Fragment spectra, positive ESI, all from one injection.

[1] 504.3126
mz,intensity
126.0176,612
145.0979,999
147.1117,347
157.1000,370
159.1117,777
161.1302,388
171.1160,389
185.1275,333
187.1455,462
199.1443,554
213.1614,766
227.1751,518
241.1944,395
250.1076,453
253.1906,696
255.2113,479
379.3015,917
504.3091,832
Small ions: 147.1117 C6H15N2O2+. Retention time: 4.8 min.

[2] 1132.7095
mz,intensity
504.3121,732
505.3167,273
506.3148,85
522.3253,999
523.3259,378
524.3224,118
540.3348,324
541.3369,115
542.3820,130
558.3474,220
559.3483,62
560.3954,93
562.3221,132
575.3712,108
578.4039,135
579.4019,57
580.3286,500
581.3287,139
Ion formula C58H106N3O14S2+; adduct and structure open. This ion alone may not settle the call. Some main peaks are unassigned, so the spectrum may be mixed. Retention time: 4.8 min.

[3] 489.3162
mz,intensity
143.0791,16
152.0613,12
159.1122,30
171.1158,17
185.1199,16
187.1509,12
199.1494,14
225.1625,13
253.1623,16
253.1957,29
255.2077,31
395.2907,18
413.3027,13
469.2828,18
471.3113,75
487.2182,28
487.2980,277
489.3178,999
Fragment formulas: 471.3113 C27H44NaO5+, 253.1623 C11H25O6+, 199.1494 C15H19+, 171.1158 C13H15+. Best ion formula, uncertain: C27H46NaO6+. Retention time: 5.1 min.

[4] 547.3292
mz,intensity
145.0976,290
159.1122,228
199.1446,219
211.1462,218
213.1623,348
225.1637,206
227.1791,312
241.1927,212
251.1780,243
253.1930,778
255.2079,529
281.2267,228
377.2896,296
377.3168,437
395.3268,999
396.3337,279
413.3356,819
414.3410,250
Likely formula C28H50O8S ([M+H]+, ion C28H51O8S+). Retention time: 5.1 min.

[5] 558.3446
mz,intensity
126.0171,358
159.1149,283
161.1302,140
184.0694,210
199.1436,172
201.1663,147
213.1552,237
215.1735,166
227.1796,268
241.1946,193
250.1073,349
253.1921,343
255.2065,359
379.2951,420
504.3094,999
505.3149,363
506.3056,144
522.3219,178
Tentatively CC(CCCC(C)C1CCC2C3C(O)CC4CC(O)CCC4(C)C3CC(O)C12C)C(=O)NCCS(=O)(=O)O or a related isomer (C29H51NO7S, [M+H]+). Class: Steroids and steroid derivatives. (p = 0.52). Retention time: 5.2 min.
Candidates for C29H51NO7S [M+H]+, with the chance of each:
- 0.44 CC(CCCC(C)C1CCC2C3C(O)CC4CC(O)CCC4(C)C3CC(O)C12C)C(=O)NCCS(=O)(=O)O
- 0.56 not listed

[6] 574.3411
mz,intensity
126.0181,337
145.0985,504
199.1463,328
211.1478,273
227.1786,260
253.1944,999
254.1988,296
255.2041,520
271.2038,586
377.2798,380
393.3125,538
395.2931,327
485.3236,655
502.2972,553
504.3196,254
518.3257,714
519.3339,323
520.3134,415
Likely CC(CCC(O)C(C)C(=O)NCCS(=O)(=O)O)C1CCC2C3C(O)CC4CC(O)CCC4(C)C3CC(O)C12C or a close isomer (C29H51NO8S, [M+H]+). Class: Steroids and steroid derivatives. (p = 0.76). Retention time: 5.2 min.
Candidates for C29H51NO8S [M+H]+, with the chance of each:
- 0.06 CC(CCC(O)C(C)C1C(O)CC2C3C(O)CC4CC(O)CCC4(C)C3CCC21C)C(=O)NCCS(=O)(=O)O (in silico)
- 0.05 CC(CCC(O)C(C)C1CCC2C3C(O)CC4CC(O)CCC4(C)C3CC(O)C12C)C(=O)NCCS(=O)(=O)O (in silico)
- 0.04 CC(CCC(O)C(C)C(=O)NCCS(=O)(=O)O)C1CCC2C3C(O)CC4CC(O)CCC4(C)C3CC(O)C12C
- 0.85 not listed

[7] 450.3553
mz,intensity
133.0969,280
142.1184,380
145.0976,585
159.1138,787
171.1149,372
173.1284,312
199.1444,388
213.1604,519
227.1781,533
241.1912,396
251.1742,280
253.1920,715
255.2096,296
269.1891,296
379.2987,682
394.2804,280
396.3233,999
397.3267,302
Best ion formula, uncertain: C27H48NO4+. This scan alone may not settle the call. Some main peaks are unassigned, so the spectrum may be mixed. Retention time: 5.3 min.

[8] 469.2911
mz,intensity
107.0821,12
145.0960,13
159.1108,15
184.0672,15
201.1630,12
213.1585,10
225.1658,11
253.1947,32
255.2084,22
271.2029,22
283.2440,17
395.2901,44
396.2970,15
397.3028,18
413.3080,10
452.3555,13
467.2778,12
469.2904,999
Best ion formula, uncertain: C27H42NaO5+. This ion alone may not settle the call. (p = 0.71). Retention time: 5.3 min.

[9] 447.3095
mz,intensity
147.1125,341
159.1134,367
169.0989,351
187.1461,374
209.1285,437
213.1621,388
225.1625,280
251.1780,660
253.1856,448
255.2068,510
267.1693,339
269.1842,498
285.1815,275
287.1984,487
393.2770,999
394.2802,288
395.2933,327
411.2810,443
Best ion formula, uncertain: C27H43O5+. This scan alone may not settle the call. Some main peaks are unassigned, so the spectrum may be mixed. Retention time: 5.3 min.

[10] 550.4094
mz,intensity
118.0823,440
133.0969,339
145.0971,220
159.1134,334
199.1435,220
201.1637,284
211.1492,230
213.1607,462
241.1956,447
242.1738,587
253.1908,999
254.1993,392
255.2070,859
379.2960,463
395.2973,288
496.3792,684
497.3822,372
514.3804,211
Ion formula C32H56NO6+; adduct and structure open. Some main peaks are unassigned, so the spectrum may be mixed. Retention time: 5.4 min.

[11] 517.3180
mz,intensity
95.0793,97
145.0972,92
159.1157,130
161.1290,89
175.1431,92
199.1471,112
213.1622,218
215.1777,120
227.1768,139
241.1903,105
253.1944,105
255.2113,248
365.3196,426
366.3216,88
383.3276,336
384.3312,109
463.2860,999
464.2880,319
Likely formula C27H48O7S ([M+H]+, ion C27H49O7S+). Class: Steroids and steroid derivatives. (p = 0.86). Retention time: 5.4 min.
Candidates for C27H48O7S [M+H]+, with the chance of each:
- 0.13 CC(CCCC(C)C1CCC2C3C(O)CC4CC(O)CCC4(C)C3CC(O)C12C)COS(=O)(=O)O (in silico)
- 0.87 not listed

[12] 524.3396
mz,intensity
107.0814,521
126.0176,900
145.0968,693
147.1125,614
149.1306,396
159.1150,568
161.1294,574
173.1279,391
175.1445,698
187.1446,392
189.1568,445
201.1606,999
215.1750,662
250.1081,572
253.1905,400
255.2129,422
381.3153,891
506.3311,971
Ion formula C29H50NO5S+; adduct and structure open. Some main peaks are unassigned, so the spectrum may be mixed. Retention time: 5.4 min.

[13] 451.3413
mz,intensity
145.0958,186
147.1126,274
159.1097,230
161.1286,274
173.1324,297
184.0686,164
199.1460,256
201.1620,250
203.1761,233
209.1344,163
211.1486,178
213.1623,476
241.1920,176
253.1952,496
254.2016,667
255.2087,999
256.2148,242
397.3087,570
Main product ions: 397.3087 C27H41O2+, 213.1623 C16H21+, 173.1324 C13H17+. Ion formula C27H47O5+; adduct and structure open. Some main peaks are unassigned, so the spectrum may be mixed. Retention time: 5.5 min.

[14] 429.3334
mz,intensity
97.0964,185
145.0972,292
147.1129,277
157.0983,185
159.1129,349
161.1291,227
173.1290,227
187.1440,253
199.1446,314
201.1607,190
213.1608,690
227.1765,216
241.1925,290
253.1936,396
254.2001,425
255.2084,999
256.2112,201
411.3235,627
Tentative formulas, best first: C23H45N2O5+ (score 0.28, explains 83%). Losses from the precursor: H2O to 411.3235. Retention time: 5.5 min.

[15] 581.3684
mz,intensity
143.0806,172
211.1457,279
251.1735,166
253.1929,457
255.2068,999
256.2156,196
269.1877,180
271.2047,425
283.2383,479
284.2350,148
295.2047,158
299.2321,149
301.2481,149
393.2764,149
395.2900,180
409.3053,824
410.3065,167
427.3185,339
Best ion formula, uncertain: C32H53O9+. This scan alone may not settle the call. Some main peaks are unassigned, so the spectrum may be mixed. Retention time: 5.5 min.

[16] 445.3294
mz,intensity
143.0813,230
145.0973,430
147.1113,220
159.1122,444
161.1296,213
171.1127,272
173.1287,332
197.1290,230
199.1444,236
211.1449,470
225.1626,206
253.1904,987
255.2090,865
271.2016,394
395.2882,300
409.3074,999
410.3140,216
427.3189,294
Ion formula C28H45O4+; adduct and structure open. Some main peaks are unassigned, so the spectrum may be mixed. Retention time: 5.7 min.

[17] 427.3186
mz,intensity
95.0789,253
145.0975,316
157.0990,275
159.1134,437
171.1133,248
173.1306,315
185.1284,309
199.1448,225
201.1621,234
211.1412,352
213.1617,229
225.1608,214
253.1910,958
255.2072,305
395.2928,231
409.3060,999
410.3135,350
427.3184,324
Fragment formulas: 409.3060 C28H41O2+, 201.1621 C15H21+, 173.1306 C13H17+. Ion formula C28H43O3+; adduct and structure open. Some main peaks are unassigned, so the spectrum may be mixed. Retention time: 5.7 min.

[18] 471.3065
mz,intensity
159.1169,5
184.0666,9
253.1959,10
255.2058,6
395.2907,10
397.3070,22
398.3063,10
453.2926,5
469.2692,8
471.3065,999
Best ion formula, uncertain: C27H44NaO5+. This scan alone may not settle the call. (p = 0.78). Retention time: 5.7 min.

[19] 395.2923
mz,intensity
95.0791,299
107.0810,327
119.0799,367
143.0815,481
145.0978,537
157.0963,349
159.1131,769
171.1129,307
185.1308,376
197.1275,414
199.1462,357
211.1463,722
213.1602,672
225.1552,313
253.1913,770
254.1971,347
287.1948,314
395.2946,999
Small ions: 119.0799 C4H11N2O2+. Retention time: 5.7 min.

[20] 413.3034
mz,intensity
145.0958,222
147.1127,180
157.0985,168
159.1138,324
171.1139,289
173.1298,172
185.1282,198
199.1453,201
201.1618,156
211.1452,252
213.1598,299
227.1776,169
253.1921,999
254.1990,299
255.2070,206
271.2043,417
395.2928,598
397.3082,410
Ion formula C27H41O3+; adduct and structure open. This scan alone may not settle the call. Some main peaks are unassigned, so the spectrum may be mixed. Retention time: 5.8 min.

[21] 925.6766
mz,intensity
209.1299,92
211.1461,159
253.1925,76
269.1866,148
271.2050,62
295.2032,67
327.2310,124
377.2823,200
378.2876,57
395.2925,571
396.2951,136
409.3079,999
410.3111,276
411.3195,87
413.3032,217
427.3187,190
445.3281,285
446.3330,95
Best ion formula, uncertain: C56H93O10+. (p = 0.80). Retention time: 5.9 min.

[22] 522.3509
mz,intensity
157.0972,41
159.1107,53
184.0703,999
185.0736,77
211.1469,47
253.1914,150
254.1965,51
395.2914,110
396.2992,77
Best ion formula, uncertain: C26H53NO7P+. Retention time: 6.0 min.

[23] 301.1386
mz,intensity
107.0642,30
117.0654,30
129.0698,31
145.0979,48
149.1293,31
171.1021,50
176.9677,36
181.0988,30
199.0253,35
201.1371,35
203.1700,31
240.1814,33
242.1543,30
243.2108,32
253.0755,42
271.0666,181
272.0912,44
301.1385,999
Best ion formula, uncertain: C16H22NaO4+. This scan alone may not settle the call. Retention time: 6.3 min.

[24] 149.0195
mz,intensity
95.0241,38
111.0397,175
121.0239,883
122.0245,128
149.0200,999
Tentative formulas, best first: C3H5N2O5+ (score 0.09, explains 41%). Losses from the precursor: CO to 121.0239. Retention time: 6.4 min.

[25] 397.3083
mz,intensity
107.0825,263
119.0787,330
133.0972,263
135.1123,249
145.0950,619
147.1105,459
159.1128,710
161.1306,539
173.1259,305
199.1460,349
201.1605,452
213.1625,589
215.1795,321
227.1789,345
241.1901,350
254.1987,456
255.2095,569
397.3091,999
Best ion formula, uncertain: C27H41O2+. This scan alone may not settle the call. Some main peaks are unassigned, so the spectrum may be mixed. Retention time: 6.5 min.

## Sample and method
Source given for the study: animalia
Acquired on: maXis
Preparation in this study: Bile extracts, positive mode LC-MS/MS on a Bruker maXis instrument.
Material: bile
Method: positive mode LC-MS/MS, maXis
Study: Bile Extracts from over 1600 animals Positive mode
